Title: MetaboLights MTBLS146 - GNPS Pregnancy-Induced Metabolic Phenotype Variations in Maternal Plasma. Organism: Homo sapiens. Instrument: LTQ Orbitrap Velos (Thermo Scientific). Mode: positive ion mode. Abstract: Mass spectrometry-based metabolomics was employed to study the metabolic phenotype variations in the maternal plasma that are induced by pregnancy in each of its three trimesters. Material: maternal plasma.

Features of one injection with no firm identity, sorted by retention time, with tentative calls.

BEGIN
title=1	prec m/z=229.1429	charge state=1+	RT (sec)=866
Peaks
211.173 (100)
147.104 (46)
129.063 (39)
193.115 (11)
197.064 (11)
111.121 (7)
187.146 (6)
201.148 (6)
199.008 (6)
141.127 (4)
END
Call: Tentative composition C12H21O4+. This scan alone may not settle the call. Some main peaks are unassigned, so the spectrum may be mixed.

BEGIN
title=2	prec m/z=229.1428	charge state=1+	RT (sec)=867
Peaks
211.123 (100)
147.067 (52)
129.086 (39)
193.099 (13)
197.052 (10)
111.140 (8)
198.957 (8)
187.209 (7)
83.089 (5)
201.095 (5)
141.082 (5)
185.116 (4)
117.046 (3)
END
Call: Composition C12H21O4+; not identified further. This scan alone may not settle the call. Some main peaks are unassigned, so the spectrum may be mixed.

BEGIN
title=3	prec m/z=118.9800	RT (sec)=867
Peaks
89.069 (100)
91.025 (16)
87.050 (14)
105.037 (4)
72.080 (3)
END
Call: Reads as inorganic or metal-containing ion. This scan alone may not settle the call. Estimated probability 0.78.

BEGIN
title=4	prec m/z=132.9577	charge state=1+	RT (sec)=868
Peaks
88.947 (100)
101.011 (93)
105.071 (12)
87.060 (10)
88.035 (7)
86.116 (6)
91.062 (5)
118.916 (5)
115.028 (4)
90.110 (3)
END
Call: Reads as inorganic or metal-containing ion. This scan alone may not settle the call. Estimated probability 0.66.

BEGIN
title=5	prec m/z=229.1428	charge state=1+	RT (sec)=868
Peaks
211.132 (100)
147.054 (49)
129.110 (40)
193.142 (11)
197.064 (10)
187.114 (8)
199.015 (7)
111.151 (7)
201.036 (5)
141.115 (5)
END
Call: C12H21O4+; most likely C12H20O4 as [M+H]+. No structure assigned.

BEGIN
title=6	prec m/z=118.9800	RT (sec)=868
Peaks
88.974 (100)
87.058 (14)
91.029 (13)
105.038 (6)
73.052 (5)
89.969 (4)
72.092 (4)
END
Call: Reads as inorganic or metal-containing ion. This scan alone may not settle the call. Estimated probability 0.78.

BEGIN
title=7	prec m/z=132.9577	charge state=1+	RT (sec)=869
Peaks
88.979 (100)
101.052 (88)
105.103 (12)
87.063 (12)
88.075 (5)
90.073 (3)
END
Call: Reads as inorganic or metal-containing ion. This scan alone may not settle the call. Estimated probability 0.76.

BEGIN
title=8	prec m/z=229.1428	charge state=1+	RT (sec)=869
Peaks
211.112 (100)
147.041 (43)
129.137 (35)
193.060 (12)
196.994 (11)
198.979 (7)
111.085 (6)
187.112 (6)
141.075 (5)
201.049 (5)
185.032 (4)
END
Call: Composition C12H21O4+; not identified further. This scan alone may not settle the call. Some main peaks are unassigned, so the spectrum may be mixed.

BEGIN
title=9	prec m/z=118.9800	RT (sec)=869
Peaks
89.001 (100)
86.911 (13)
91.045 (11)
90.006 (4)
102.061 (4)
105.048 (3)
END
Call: Reads as inorganic or metal-containing ion. This scan alone may not settle the call. Estimated probability 0.78.

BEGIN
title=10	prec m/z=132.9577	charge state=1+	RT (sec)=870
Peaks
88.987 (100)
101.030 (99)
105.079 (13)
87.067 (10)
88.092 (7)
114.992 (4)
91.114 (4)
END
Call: Reads as inorganic or metal-containing ion. This scan alone may not settle the call. Estimated probability 0.68.

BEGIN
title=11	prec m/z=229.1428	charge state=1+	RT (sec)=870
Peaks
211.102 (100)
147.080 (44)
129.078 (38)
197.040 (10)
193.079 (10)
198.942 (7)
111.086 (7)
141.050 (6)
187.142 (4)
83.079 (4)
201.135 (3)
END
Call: Composition C12H21O4+; not identified further. This scan alone may not settle the call. Some main peaks are unassigned, so the spectrum may be mixed.

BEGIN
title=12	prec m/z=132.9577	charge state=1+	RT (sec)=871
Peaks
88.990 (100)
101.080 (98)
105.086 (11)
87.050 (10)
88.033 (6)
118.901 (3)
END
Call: Reads as inorganic or metal-containing ion. This scan alone may not settle the call. Estimated probability 0.63.

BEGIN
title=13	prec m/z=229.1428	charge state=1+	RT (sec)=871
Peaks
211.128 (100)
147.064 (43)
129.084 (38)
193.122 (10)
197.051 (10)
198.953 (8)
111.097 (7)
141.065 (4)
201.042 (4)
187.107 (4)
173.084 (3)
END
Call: Tentative composition C12H21O4+. This scan alone may not settle the call. Some main peaks are unassigned, so the spectrum may be mixed.

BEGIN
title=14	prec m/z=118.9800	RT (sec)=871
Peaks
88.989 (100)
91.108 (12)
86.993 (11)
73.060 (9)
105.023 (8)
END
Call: Reads as inorganic or metal-containing ion. This scan alone may not settle the call. Estimated probability 0.78.

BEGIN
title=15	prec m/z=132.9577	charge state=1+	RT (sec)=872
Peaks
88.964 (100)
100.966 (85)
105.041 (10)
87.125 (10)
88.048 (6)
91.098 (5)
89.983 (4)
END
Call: Reads as inorganic or metal-containing ion. This scan alone may not settle the call. Estimated probability 0.74.

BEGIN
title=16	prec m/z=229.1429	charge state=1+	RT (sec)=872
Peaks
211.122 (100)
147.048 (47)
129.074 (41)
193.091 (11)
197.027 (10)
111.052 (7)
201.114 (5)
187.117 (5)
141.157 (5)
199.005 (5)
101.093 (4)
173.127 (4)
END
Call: Composition C12H21O4+; not identified further. This scan alone may not settle the call. Some main peaks are unassigned, so the spectrum may be mixed.
